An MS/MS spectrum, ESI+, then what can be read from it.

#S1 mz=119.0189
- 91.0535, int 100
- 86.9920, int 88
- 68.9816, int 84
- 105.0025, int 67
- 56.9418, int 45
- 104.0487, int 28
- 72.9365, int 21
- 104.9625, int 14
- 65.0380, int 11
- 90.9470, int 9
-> Reads as magnesium adduct ion (MgC2H7O4+). A better scan would help confirm this. Estimated probability 0.77. Observed at 5.1 min.

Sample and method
Source: Homo sapiens
MS platform: Orbitrap Fusion Lumos
Extract: cold ethanol protein precipitation
Material: plasma (NIST SRM 1950)
Method: C18 HSS T3, positive mode
Dataset: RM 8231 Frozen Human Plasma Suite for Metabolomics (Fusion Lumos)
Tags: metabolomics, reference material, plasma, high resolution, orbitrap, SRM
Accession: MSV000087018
